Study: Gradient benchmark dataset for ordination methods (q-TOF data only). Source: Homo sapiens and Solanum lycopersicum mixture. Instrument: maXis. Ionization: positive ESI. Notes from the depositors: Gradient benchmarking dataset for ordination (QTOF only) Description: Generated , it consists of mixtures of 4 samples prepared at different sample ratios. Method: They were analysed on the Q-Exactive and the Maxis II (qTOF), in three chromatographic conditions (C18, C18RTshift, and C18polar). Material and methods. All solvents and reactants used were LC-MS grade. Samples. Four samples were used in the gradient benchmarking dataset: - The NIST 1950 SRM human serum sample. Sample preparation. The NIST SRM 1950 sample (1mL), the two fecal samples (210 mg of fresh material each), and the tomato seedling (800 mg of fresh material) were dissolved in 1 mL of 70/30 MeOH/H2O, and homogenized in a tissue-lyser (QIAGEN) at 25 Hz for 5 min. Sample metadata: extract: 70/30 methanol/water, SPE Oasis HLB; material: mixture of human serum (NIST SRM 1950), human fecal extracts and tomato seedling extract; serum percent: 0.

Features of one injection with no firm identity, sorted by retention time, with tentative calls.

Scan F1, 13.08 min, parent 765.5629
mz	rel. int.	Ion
730.545	12.7
729.545	21.4	C48H73O5+ (loss of 2 H2O)
489.253	4.2
374.269	4.1
373.271	20.0	C24H37O3+
359.291	4.1
358.284	13.3	C24H38O2+•
357.277	76.3	C24H37O2+
356.267	28.1
355.262	100.0	C24H35O2+
339.265	6.5
338.260	8.5
337.253	17.0	C24H33O+
310.261	5.2
309.256	33.3	C23H33+
247.177	4.2
245.156	10.4
221.156	4.4
215.172	7.6
195.006	4.0
184.073	8.0
163.149	6.1	C12H19+
157.100	4.1	C12H13+
147.118	5.8
81.075	5.3
Assignment: Ion formula probably C48H77O7+. (p = 0.51).
Possible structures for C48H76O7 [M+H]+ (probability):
CC(CCC(=O)OC1CCC2(C)C(CCC3C2CC(O)C2(C)C(C(C)CCC(=O)O)CCC32)C1)C1CCC2C3CCC4CC(O)CCC4(C)C3CC(=O)C12C (19%)
something else (81%)

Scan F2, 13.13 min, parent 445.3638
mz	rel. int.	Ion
429.361	6.9
428.363	22.8	C29H48O2+•
316.964	6.4
253.173	5.1
233.117	6.5	C14H17O3+
228.941	5.5
216.116	6.1
206.124	5.5
205.124	13.7
203.097	6.9
191.109	10.5
189.090	6.4	C12H13O2+
187.114	9.8
177.089	14.5
176.080	5.6
166.093	14.2
165.090	100.0	C10H13O2+
164.079	33.7
163.151	5.3
155.012	7.0
149.096	14.2	C10H13O+
147.009	5.5
139.078	6.6
137.092	5.8
136.088	7.7
123.108	5.2
122.099	5.2
121.104	9.8
119.082	5.7
109.099	6.2
105.071	5.3
96.086	5.3
95.085	9.5	C7H11+
Assignment: Ion C29H49O3+, likely [M+H]+ of C29H48O3; structure open. Class: Prenol lipids. (p = 0.81)

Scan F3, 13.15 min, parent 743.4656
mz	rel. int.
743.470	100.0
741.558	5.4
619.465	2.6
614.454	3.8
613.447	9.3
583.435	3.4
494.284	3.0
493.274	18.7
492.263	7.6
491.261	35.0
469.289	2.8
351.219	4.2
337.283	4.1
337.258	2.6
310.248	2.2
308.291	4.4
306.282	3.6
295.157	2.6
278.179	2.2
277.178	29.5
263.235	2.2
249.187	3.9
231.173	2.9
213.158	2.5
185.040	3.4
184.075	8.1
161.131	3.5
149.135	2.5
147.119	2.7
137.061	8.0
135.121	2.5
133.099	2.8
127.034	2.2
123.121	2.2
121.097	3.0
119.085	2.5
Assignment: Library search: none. No confident formula. Fragments with one fitting formula: 121.097 C4H13N2O2+, 119.085 C9H11+.

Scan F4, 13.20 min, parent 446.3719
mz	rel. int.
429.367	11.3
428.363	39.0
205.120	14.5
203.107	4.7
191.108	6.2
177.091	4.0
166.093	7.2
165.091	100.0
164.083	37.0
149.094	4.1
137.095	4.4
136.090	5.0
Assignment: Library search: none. Formula candidates: C27H48N3O2+, score 0.45; C25H53NO3P+, score 0.25. Mass differences fit H2O to 428.363.

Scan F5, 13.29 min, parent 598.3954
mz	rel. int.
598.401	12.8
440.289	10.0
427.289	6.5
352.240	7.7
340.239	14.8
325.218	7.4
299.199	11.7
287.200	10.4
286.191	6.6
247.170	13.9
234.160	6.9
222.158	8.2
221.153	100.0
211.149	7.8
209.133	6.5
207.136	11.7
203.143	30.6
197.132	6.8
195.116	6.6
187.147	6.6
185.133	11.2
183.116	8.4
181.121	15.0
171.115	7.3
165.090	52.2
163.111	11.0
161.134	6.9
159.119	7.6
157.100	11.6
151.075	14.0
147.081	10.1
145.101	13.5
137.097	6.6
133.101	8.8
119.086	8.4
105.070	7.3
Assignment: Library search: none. No confident formula. Fragments with one fitting formula: 157.100 C12H13+, 145.101 C11H13+, 133.101 C10H13+, 119.086 C9H11+, 105.070 C8H9+.

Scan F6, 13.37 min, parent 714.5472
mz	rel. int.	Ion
534.487	8.2	C34H64NO3+
517.479	4.7
516.478	13.3	C34H62NO2+
280.263	11.0	C18H34NO+
272.258	4.4	C16H34NO2+
263.255	19.4
262.252	100.0	C18H32N+
250.253	10.3	C17H32N+
Assignment: Ion C40H76NO9+, likely [M+H]+ of C40H75NO9; structure open. Class: Sphingolipids. (p = 0.99)

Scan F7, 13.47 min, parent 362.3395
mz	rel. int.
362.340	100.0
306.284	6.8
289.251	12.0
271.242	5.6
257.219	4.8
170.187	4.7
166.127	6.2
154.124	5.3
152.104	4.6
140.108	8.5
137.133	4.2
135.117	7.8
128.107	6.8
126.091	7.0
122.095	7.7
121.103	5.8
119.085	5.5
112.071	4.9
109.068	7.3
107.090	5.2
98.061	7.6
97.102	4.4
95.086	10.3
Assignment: Likely the lipid FA 20:3 amide of isobutylamine (C24H43NO, [M+H]+).

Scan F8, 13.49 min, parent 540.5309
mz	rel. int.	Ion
540.534	100.0	C34H70NO3+ precursor
538.311	17.7
537.307	27.3
312.299	17.9
311.293	87.6	C20H39O2+
302.301	11.3
285.299	22.4
284.293	100.0	C18H38NO+
283.262	96.8	C18H35O2+
274.278	7.1
257.264	23.9
256.263	97.6	C16H34NO+
102.089	7.1
88.077	8.4
Assignment: Composition C34H70NO3+; not identified further. A better scan would help confirm this. (p = 0.97)

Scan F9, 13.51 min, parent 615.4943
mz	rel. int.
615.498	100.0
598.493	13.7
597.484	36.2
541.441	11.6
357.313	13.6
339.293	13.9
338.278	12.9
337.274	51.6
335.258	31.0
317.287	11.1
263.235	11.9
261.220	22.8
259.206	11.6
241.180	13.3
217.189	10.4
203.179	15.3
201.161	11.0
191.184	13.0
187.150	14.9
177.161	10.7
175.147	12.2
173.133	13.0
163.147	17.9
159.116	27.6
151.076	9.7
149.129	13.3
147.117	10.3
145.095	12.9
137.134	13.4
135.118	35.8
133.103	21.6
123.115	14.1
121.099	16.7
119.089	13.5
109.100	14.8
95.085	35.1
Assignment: Ion formula probably C39H67O5+.

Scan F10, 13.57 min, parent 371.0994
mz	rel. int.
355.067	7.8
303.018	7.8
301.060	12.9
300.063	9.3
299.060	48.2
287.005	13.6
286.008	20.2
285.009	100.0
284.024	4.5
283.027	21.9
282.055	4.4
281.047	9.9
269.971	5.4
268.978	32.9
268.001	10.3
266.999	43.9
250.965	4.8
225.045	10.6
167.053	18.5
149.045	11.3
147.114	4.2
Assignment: Reads as siloxane background ion. (p = 0.95)

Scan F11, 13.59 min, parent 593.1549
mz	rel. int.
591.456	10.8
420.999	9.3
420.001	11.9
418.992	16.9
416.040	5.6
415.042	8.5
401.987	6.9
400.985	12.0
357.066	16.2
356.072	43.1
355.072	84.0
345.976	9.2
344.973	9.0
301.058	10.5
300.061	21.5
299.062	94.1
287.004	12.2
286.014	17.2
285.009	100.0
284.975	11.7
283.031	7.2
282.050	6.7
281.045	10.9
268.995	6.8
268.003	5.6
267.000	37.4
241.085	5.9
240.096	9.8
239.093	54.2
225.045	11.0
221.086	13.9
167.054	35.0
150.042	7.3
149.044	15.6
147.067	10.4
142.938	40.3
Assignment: Reads as siloxane background ion. (p = 0.95)

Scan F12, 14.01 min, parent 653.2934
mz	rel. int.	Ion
653.295	67.0	C37H41N4O7+ precursor
651.458	10.1
621.268	12.0	C36H37N4O6+ (loss of CH4O)
619.278	4.3
596.290	5.0
595.281	9.2
594.280	25.4	C35H38N4O5+•
593.271	6.0
581.266	7.1
580.260	27.7
579.260	100.0	C34H35N4O5+ (loss of C3H6O2)
579.204	8.6
562.253	4.4	C31H36N3O7+ (loss of C6H5N)
561.243	6.1
551.260	6.5
544.412	5.0
543.404	8.1
536.265	14.5	C31H38NO7+
535.272	18.2	C33H35N4O3+
527.376	4.3
507.253	4.4
503.251	18.5
481.256	5.0
480.476	13.8
480.252	21.3	C32H34NO3+
479.246	7.7
466.228	8.2
465.228	18.9
441.214	4.0
368.397	5.7
223.096	4.2
187.026	4.4
175.995	4.4
167.111	4.3
109.099	5.1
Assignment: Ion C37H41N4O7+, likely [M+H]+ of C37H40N4O7; structure open. (p = 0.74)

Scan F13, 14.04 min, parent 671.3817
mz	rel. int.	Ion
671.379	10.0	C38H56ClN2O6+ precursor
669.456	10.5
364.095	6.6
346.086	5.3
320.050	4.3
318.059	7.7
309.295	18.1
308.293	100.0	C20H38NO+
287.028	4.1
286.026	14.3	C15H9ClNO3+
Assignment: Ion formula probably C38H56ClN2O6+. (p = 0.57).
Possible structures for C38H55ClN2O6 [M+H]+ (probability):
CCCCCCCCC=CCCCCCCCC(=O)NCCOCc1nc(C)c(C(=O)OC)c(-c2ccccc2Cl)c1C(=O)OCC (in silico) (21%)
something else (79%)

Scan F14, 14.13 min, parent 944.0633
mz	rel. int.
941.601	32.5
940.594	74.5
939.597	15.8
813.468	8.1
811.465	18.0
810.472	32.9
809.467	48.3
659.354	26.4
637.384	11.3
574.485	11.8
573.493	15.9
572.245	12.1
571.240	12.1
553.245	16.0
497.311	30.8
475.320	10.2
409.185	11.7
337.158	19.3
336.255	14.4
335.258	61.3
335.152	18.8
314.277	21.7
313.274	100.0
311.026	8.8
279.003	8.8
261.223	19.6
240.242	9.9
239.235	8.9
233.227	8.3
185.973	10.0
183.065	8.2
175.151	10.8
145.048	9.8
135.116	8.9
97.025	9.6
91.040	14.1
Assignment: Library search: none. No confident formula. Fragments with one fitting formula: 135.116 C10H15+.

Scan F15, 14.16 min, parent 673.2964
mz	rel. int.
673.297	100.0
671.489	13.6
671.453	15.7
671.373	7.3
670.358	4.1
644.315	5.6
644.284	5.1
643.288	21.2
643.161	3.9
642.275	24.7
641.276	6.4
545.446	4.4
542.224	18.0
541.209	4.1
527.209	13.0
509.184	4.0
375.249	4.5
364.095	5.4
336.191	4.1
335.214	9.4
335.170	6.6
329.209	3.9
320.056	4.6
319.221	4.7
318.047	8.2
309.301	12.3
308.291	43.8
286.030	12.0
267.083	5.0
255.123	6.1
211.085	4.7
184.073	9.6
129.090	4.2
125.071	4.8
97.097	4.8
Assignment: Composition C38H42N4NaO6+; not identified further. Another ion of the same compound would help confirm this.

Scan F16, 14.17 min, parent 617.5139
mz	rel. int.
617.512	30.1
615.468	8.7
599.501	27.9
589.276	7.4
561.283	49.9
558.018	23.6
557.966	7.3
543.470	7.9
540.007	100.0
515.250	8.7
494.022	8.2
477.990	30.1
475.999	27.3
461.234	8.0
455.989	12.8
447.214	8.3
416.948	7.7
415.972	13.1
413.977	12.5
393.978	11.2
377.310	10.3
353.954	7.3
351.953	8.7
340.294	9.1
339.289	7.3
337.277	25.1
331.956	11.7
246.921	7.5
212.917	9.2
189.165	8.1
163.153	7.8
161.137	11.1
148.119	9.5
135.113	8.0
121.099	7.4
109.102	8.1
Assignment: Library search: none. No confident formula. Fragments with one fitting formula: 109.102 C8H13+.
